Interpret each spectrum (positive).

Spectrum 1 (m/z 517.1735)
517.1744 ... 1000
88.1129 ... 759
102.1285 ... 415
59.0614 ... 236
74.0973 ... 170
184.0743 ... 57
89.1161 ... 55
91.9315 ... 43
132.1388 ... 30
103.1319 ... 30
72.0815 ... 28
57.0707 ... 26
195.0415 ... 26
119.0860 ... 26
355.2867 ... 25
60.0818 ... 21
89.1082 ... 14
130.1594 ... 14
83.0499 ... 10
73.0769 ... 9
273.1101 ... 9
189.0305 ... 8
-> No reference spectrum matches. No confident formula. Fragments with one fitting formula: 102.1285 C6H16N+, 88.1129 C5H14N+, 74.0973 C4H12N+, 59.0614 C2H7N2+. Retention time: 2.3 min.

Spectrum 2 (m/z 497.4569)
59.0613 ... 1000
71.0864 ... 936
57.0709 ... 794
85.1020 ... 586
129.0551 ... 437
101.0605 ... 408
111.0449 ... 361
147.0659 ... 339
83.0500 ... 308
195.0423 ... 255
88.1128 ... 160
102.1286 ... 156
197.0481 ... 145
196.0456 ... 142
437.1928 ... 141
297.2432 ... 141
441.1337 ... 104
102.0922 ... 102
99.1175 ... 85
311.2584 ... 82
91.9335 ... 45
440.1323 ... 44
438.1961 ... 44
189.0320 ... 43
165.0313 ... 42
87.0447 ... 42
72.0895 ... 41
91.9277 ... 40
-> Composition C31H61O4+; not identified further. Likely class: Fatty Acyls. Confidence 0.98. Retention time: 2.4 min.
Fragment ions: 311.2584 = C19H35O3+; 297.2432 = C18H33O3+; 147.0659 = C6H11O4+; 129.0551 = C6H9O3+; 111.0449 = C6H7O2+; 101.0605 = C5H9O2+; 99.1175 = C7H15+; 87.0447 = C4H7O2+; 85.1020 = C6H13+; 83.0500 = C5H7O+; 71.0864 = C5H11+; 57.0709 = C4H9+

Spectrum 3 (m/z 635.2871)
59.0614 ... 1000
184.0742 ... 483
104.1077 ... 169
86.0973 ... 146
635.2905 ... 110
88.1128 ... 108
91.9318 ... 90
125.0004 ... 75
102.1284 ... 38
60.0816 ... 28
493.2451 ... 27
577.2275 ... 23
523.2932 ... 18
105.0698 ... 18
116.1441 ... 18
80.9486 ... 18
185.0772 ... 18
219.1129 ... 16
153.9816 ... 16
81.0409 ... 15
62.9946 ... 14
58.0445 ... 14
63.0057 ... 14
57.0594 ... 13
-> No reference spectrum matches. No confident formula. Fragments with one fitting formula: 104.1077 C5H14NO+, 88.1128 C5H14N+, 86.0973 C5H12N+, 59.0614 C2H7N2+. Commonly read as 104.1077 (choline), though other structures fit. Retention time: 2.5 min.

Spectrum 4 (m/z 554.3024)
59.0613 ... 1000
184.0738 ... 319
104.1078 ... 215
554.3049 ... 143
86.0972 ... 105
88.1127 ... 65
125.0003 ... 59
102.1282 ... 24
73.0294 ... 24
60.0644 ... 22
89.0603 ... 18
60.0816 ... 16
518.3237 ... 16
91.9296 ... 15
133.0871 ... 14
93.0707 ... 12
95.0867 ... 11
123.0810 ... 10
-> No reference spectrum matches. No confident formula. Fragments with one fitting formula: 104.1078 C5H14NO+, 88.1127 C5H14N+, 86.0972 C5H12N+, 59.0613 C2H7N2+. Commonly read as 104.1078 (choline), though other structures fit. Retention time: 2.5 min.

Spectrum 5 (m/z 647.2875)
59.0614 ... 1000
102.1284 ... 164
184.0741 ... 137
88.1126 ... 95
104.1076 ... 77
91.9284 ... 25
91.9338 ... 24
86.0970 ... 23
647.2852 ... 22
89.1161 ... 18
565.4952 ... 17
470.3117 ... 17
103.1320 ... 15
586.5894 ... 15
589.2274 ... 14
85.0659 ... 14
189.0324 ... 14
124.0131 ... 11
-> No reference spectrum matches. No confident formula. Fragments with one fitting formula: 104.1076 C5H14NO+, 102.1284 C6H16N+, 88.1126 C5H14N+, 59.0614 C2H7N2+. Retention time: 2.5 min.

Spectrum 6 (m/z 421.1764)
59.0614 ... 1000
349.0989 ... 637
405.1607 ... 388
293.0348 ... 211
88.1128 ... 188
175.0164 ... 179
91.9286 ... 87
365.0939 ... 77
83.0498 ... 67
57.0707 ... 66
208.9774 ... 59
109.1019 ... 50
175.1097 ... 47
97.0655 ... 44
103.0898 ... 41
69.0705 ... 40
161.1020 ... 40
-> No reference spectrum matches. Ranked ion formulas (unconfirmed): C24H25N2O5+ (81% of fragment height). Fragments with one fitting formula: 109.1019 C8H13+, 88.1128 C5H14N+, 59.0614 C2H7N2+, 57.0707 C4H9+. Retention time: 2.6 min.

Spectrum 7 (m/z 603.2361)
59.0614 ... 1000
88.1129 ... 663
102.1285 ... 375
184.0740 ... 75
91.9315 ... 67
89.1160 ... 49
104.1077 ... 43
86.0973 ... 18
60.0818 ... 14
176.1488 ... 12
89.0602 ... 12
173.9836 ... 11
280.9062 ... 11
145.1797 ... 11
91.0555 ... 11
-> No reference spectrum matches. No confident formula. Fragments with one fitting formula: 102.1285 C6H16N+, 88.1129 C5H14N+, 59.0614 C2H7N2+. Retention time: 2.6 min.

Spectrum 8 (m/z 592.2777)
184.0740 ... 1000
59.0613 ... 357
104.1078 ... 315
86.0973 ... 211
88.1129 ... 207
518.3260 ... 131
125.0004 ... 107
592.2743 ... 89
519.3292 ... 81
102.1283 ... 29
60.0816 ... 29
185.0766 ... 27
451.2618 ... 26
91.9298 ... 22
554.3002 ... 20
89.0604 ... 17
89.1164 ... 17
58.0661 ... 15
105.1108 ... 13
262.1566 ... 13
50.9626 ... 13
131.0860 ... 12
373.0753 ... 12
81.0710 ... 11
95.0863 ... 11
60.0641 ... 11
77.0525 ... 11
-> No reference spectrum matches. No confident formula. Fragments with one fitting formula: 104.1078 C5H14NO+, 88.1129 C5H14N+, 86.0973 C5H12N+, 59.0613 C2H7N2+. Commonly read as 104.1078 (choline), though other structures fit. Retention time: 2.6 min.

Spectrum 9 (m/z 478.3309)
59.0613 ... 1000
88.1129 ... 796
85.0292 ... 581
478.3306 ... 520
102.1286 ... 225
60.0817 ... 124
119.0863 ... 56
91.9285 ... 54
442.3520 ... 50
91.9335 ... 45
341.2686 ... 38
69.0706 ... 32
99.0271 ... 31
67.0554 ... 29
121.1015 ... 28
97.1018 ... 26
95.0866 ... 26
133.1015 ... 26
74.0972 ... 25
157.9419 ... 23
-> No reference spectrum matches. No confident formula. Fragments with one fitting formula: 119.0863 C9H11+, 102.1286 C6H16N+, 88.1129 C5H14N+, 85.0292 C4H5O2+, 60.0817 C3H10N+, 59.0613 C2H7N2+. Commonly read as 85.0292 (the acylcarnitine marker), though other structures fit. Retention time: 2.6 min.

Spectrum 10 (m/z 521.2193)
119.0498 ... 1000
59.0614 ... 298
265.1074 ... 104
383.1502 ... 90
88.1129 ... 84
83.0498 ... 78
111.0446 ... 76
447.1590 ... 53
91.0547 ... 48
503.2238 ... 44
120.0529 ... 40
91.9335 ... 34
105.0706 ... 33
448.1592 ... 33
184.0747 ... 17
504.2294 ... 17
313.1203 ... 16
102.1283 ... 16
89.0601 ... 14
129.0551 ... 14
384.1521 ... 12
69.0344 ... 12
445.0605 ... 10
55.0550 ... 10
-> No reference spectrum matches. No confident formula. Fragments with one fitting formula: 88.1129 C5H14N+, 59.0614 C2H7N2+. Retention time: 2.7 min.

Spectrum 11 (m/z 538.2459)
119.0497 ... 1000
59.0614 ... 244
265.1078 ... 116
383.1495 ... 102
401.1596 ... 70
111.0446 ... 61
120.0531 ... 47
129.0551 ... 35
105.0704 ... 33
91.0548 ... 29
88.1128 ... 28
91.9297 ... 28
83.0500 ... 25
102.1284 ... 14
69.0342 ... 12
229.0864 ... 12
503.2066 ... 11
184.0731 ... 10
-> Tentative composition C30H36NO8+. Confidence 0.66. Retention time: 2.7 min.
Fragment ions: 401.1596 = C22H25O7+; 383.1495 = C22H23O6+; 265.1078 = C14H17O5+; 119.0497 = C8H7O+; 111.0446 = C6H7O2+

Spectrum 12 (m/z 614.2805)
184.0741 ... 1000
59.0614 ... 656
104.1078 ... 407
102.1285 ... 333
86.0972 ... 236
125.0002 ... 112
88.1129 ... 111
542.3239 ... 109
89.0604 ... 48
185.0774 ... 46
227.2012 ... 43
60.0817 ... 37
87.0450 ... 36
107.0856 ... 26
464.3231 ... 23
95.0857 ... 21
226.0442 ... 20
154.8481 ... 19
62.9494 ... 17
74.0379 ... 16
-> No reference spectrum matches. No confident formula. Fragments with one fitting formula: 104.1078 C5H14NO+, 102.1285 C6H16N+, 88.1129 C5H14N+, 86.0972 C5H12N+, 59.0614 C2H7N2+. Commonly read as 104.1078 (choline), though other structures fit. Retention time: 2.7 min.

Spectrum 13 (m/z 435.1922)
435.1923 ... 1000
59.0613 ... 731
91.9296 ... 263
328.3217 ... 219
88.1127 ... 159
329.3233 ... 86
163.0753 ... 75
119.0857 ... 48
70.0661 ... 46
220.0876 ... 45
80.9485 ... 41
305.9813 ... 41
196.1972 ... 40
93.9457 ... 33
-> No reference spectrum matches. No confident formula. Fragments with one fitting formula: 88.1127 C5H14N+, 70.0661 C4H8N+, 59.0613 C2H7N2+. Retention time: 2.8 min.

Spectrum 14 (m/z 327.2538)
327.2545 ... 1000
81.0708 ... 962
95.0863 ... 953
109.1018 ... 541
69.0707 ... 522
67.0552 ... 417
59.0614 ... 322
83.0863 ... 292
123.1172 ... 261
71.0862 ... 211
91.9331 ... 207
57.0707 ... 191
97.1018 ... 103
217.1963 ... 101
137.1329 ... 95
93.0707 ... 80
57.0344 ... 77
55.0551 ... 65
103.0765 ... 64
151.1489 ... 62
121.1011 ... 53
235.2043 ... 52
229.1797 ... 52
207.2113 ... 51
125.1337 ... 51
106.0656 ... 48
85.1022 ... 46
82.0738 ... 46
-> Ion C19H35O4+, likely [M+H]+ of C19H34O4; structure open. Confidence 0.90. Retention time: 2.8 min.
Fragment ions: 327.2545 = C19H35O4+ (precursor); 229.1797 = C13H25O3+ (C6H10O lost); 217.1963 = C16H25+; 207.2113 = C15H27+; 151.1489 = C11H19+; 137.1329 = C10H17+; 125.1337 = C9H17+; 123.1172 = C9H15+; 121.1011 = C9H13+; 109.1018 = C8H13+; 103.0765 = C5H11O2+; 97.1018 = C7H13+; 95.0863 = C7H11+; 93.0707 = C7H9+; 85.1022 = C6H13+; 83.0863 = C6H11+; 81.0708 = C6H9+; 71.0862 = C5H11+; 69.0707 = C5H9+; 67.0552 = C5H7+; 57.0707 = C4H9+; 57.0344 = C3H5O+; 55.0551 = C4H7+

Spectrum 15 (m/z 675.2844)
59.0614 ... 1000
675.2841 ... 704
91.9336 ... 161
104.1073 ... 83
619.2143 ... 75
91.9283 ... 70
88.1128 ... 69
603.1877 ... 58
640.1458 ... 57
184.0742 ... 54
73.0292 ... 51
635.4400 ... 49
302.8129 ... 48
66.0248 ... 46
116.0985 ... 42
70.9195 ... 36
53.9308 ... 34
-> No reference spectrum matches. No confident formula. Fragments with one fitting formula: 104.1073 C5H14NO+, 88.1128 C5H14N+, 73.0292 C3H5O2+, 59.0614 C2H7N2+. Retention time: 2.8 min.

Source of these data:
Organism or sample type: Homo sapiens
Instrument: Q-Exactive
Preparation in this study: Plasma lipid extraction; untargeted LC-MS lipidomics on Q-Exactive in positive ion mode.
Clinical group: normal control
Material: plasma
Method: positive mode LC-MS, Q-Exactive
Data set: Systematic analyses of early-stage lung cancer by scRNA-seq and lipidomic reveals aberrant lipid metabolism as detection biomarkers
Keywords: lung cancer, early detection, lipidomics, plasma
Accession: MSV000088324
